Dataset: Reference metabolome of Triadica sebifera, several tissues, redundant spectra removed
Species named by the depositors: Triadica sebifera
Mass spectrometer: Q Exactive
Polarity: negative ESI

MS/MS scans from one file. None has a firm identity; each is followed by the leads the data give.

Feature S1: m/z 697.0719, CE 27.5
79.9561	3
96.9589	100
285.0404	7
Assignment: Likely inorganic or metal-containing ion. Estimated probability 0.80.

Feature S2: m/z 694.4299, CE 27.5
59.0123	1
78.9578	19
80.0256	2
81.0334	3
83.0490	9
84.0207	2
140.0107	8
152.9946	5
163.1120	8 "C11H15O-"
165.1278	3
191.1073	2
196.0374	5 "C5H11NO5P-"
197.1182	3
199.1331	9
209.1177	100 "C12H17O3-"
210.1213	5
227.1284	26 "C12H19O4-"
228.1323	2
255.2327	61 "C16H31O2-"
256.2365	4
277.2168	8 "C18H29O2-"
278.2201	2
452.2778	5 "C21H43NO7P-"
457.1774	3
458.1740	2
662.4042	17 "C33H61NO10P- loss of CH4O"
663.4061	2
694.4298	33 "C34H65NO11P- (precursor)"
Assignment: A weak lead: PE 29:1;O3, C34H66NO11P, [M-H]-. Estimated probability 0.71.

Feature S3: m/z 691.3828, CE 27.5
59.0837	1
78.9578	40
80.0256	1
81.0334	2
83.0490	6
95.0493	1
96.9684	4
118.8568	1
152.9950	57 "C3H6O5P-"
163.1120	5 "C11H15O-"
165.1274	5
171.0061	5 "C3H8O6P-"
191.1065	2
209.1178	100 "C12H17O3-"
210.1208	7
227.0325	4
227.1279	12
245.0440	2
253.2172	19 "C16H29O2-"
254.2224	2
277.2173	4 "C18H29O2-"
363.1216	7 "C15H24O8P-"
413.3077	6 "C27H41O3-"
435.3867	1
437.1584	5 "C18H30O10P-"
455.1689	89 "C18H32O11P-"
456.1726	8
691.3829	41 "C34H60O12P- (precursor)"
Assignment: Best ion formula, uncertain: C34H60O12P-.

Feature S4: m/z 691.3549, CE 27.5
59.0126	24
71.0126	27
73.0282	2
85.0284	4
87.0075	3
89.0232	13
97.0283	2
101.0234	11
113.0235	4
119.0341	4
125.0232	3
143.0342	2
161.0445	2
171.1018	12
179.0560	4
195.1383	8 "C12H19O2-"
201.1122	3
209.1173	5
211.1336	19 "C12H19O3-"
223.1342	7 "C13H19O3-"
235.0819	4 "C9H15O7-"
253.0932	4 "C9H17O8-"
275.2021	4
293.2124	100 "C18H29O3-"
294.2158	9
397.1355	19 "C15H25O12-"
415.1457	22 "C15H27O13-"
691.3553	5 "C33H55O15- (precursor)"
Assignment: Best ion formula, uncertain: C33H55O15-. Estimated probability 0.80.

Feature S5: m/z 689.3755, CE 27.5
59.0125	6
61.9871	4
71.0125	9
78.9579	3
83.0490	5
85.0284	2
89.0233	5
101.0236	4
113.0235	2
163.1122	4 "C11H15O-"
165.1278	2
171.1020	4 "C9H15O3-"
183.1383	7 "C11H19O2-"
193.1234	2
201.1122	2
209.1178	98 "C12H17O3-"
210.1210	8
211.1335	100 "C12H19O3-"
212.1367	6
225.1128	3
227.1288	13 "C12H19O4-"
235.0829	4
243.1595	4 "C13H23O4-"
253.0931	9 "C9H17O8-"
259.1556	2
291.1984	2
445.2020	2
447.2232	5 "C21H35O10-"
Assignment: Best ion formula, uncertain: C34H57O14-. Estimated probability 0.66.

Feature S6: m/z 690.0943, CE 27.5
111.0077	4
123.0082	5
125.0234	14
137.0233	5
163.0030	4
163.0383	5
164.0362	5 "C8H6NO3-"
166.9972	4
169.0133	13
177.0186	5 "C9H5O4-"
217.0139	6
229.0139	7
231.0309	4 "C12H7O5-"
245.0089	5
247.0257	5 "C12H7O6-"
273.0036	9
275.0191	13 "C13H7O7-"
299.9907	5
300.9991	100
302.0007	10
312.9990	4
340.0099	9
463.0521	14 "C20H15O13-"
481.0666	5
632.0720	4
672.0866	9 "C29H22NO18- loss of H2O"
679.6544	4
690.0891	6 "C29H24NO19- (precursor)"
Assignment: Best ion formula, uncertain: C29H24NO19-. Estimated probability 0.90.

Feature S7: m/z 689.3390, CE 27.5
59.0126	7
61.9870	4
71.0125	40
73.0282	5
78.9577	8
83.0490	5
85.0283	3
89.0231	4
101.0233	4
109.0646	5
127.1120	3
152.9944	3
163.1123	9 "C11H15O-"
171.1018	35
172.1057	3
181.1224	4
201.1126	16 "C10H17O4-"
207.1020	21 "C12H15O3-"
209.1177	100 "C12H17O3-"
210.1214	5
225.1130	27 "C12H17O4-"
227.1291	11 "C12H19O4-"
243.1233	3
253.0931	11 "C9H17O8-"
461.2020	4 "C21H33O11-"
653.3156	3
671.3284	3
689.3342	7 "C33H53O15- (precursor)"
Assignment: Best ion formula, uncertain: C33H53O15-. Estimated probability 0.81.

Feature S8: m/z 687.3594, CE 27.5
59.0125	15
71.0125	3
78.9577	2
83.0486	1
85.0280	1
89.0230	3
101.0233	3
113.0234	2
153.1276	1
169.1224	5
171.1023	4 "C9H15O3-"
179.1064	1
183.1380	6
193.1230	1
197.1176	94 "C11H17O3-"
198.1205	4
207.1018	2
209.1175	10 "C12H17O3-"
210.1209	1
211.1333	100 "C12H19O3-"
212.1366	5
223.0967	3
225.1122	1
227.1280	1
235.0822	4 "C9H15O7-"
253.0930	8 "C9H17O8-"
433.2081	7 "C20H33O10-"
447.2240	6 "C21H35O10-"
Assignment: Ion C34H55O14-, likely [M-H]- of C34H56O14; structure open. Estimated probability 0.85.

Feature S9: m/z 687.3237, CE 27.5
59.0125	9
71.0125	10
73.0283	2
81.0332	2
83.0490	8
85.0280	3
87.0072	2
89.0231	6
101.0231	6
113.0233	4
116.9272	3
125.0232	3
161.0447	2
163.1121	6 "C11H15O-"
165.1273	3
169.0134	4
169.1226	43
171.1015	5
197.1176	58 "C11H17O3-"
198.1205	3
207.1020	2
209.1177	89 "C12H17O3-"
210.1207	4
225.1138	4 "C12H17O4-"
227.1282	13 "C12H19O4-"
235.0816	2
253.0923	9 "C9H17O8-"
687.3226	100 "C33H51O15- (precursor)"
Assignment: Best ion formula, uncertain: C33H51O15-. This spectrum alone may not be enough to confirm it. Estimated probability 0.61.

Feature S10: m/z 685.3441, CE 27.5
59.0126	6
71.0126	5
81.0334	3
83.0490	8
85.0283	7
89.0234	2
101.0233	3
109.0645	3
113.0235	3
163.1120	4 "C11H15O-"
165.1275	2
169.0133	2
171.1017	9
177.1278	3
209.1177	100 "C12H17O3-"
210.1212	6
221.1178	33 "C13H17O3-"
222.1207	2
223.1337	2
227.1283	11 "C12H19O4-"
239.1285	22 "C13H19O4-"
253.0924	7 "C9H17O8-"
277.1455	3
431.2415	3
475.2181	3
649.3246	3
667.3344	3
685.3455	5 "C34H53O14- (precursor)"
Assignment: Best ion formula, uncertain: C34H53O14-. Estimated probability 0.78.

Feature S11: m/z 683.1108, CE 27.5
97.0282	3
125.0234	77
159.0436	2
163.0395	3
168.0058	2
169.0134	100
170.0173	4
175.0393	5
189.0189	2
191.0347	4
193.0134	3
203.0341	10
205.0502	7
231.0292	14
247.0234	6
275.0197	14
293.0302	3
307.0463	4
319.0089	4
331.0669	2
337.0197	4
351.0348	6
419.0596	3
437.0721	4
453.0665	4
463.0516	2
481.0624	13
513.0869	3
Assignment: Best ion formula, uncertain: C28H27O20-.

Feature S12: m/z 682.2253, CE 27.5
59.0125	12
61.9871	4
71.0125	18
72.9918	2
73.0283	2
83.0126	1
85.0283	2
87.0075	34
96.9589	3
113.0234	1
115.0026	47
119.0492	2
125.0236	3
134.0601	2
136.0757	9
161.0232	2
169.0134	5
175.0240	100
176.0270	2
281.0935	3
293.0937	2
300.9984	2
430.1762	4
474.1667	11 "C26H24N3O6-"
475.1703	2
489.1005	2
506.1935	13 "C27H28N3O7- loss of C6H8O6"
507.1990	2
Assignment: Best ion formula, uncertain: C33H36N3O13-. Estimated probability 0.51.

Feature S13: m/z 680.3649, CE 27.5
59.0125	17
71.0127	14
73.0282	5
85.0281	4
87.0076	4
89.0231	5
97.0647	6
101.0232	8
108.0442	8
113.0232	5
123.0806	3
125.0961	28
230.1550	7 "C15H20NO-"
233.1154	3
235.0814	4
253.0922	8 "C9H17O8-"
256.1705	29 "C17H22NO-"
257.1731	3
282.1499	5 "C18H20NO2-"
300.1605	10 "C18H22NO3-"
382.2754	9 "C25H36NO2-"
408.2560	7 "C26H34NO3-"
426.2654	19 "C26H36NO4-"
444.2757	94 "C26H38NO5-"
445.2799	15
462.2869	20 "C26H40NO6-"
463.2903	4
680.3653	100 "C35H54NO12- (precursor)"
Assignment: Best ion formula, uncertain: C35H54NO12-. Estimated probability 0.63.

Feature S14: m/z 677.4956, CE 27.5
59.0125	1
71.0125	1
81.0333	7 "C3H3N3-•"
83.0490	21
123.0074	1
125.0235	2 "C4H3N3O2-•"
125.0709	1
143.0819	1 "C6H11N2O2-"
169.0133	2 "C5H3N3O4-•"
207.1495	2
224.1763	4 "C12H22N3O-"
225.1604	15 "C12H21N2O2-"
226.1635	1
242.1867	1
309.2185	1 "C17H29N2O3-"
324.2655	1 "C18H34N3O2-"
333.2280	1 "C17H33O6-"
341.2930	1 "C18H37N4O2-"
367.2713	1 "C19H35N4O3-"
433.3184	1 "C24H41N4O3-"
450.3455	2 "C24H44N5O3-"
451.3286	7 "C24H43N4O4-"
452.3308	1
550.4324	1
559.3910	1
593.4382	1
659.4881	2 "C36H63N6O5- loss of H2O"
677.4969	100 "C36H65N6O6- (precursor)"
Assignment: Best ion formula, uncertain: C36H65N6O6-. Estimated probability 0.81.

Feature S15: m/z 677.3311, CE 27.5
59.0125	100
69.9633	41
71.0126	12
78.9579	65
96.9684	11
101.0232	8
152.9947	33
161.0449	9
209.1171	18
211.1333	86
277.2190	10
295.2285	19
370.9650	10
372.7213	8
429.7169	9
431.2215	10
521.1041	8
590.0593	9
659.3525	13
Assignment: Best ion formula, uncertain: C32H54O13P-.

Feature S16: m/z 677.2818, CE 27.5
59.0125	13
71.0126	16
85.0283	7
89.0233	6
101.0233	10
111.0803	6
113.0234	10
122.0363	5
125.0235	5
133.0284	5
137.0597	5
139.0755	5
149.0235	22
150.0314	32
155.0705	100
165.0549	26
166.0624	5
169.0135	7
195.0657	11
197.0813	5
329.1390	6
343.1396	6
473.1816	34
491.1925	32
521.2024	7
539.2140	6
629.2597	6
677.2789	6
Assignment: Fragments with one fitting formula: 150.0314 C6H4N3O2-, 122.0363 C5H4N3O-. Candidate ion formulas, none certain: C27H45N6O12S-, score 0.09.

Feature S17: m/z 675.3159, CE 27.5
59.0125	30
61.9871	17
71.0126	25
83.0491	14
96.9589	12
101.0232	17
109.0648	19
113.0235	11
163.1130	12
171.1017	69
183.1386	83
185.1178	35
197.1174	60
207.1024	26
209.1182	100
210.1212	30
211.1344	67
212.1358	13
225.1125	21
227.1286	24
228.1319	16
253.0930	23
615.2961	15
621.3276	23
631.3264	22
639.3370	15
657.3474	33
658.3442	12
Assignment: Mass differences fit CO2 to 631.3264, C2H4O2 to 615.2961. Fragments with one fitting formula: 163.1130 C11H15O-.

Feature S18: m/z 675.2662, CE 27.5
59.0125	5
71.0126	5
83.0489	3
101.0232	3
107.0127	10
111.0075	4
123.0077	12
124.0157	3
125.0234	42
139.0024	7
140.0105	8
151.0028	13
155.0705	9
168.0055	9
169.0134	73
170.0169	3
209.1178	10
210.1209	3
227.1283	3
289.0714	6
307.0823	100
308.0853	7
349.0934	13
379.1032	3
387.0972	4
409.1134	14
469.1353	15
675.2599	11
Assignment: Candidate ion formulas, none certain: C35H39N4O10-, score 0.08.

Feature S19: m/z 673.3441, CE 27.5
59.0125	8
71.0125	9
73.0285	2
81.0334	2
83.0490	7
89.0231	3
101.0232	6
113.0234	4
161.0450	2
163.1125	5 "C11H15O-"
165.1280	9 "C11H17O-"
171.1022	2
183.1384	74 "C11H19O2-"
184.1418	4
199.1334	3
207.1026	3
209.1178	100 "C12H17O3-"
210.1210	7
211.1342	6 "C12H19O3-"
225.1133	4
227.1286	24 "C12H19O4-"
228.1321	2
235.0820	4 "C9H15O7-"
253.0926	9 "C9H17O8-"
445.2069	2
463.2191	5 "C21H35O11-"
655.3304	2
673.3432	44 "C33H53O14- (precursor)"
Assignment: A weak lead: MGDG 24:4;O4, C33H54O14, [M-H]-. Estimated probability 0.56.
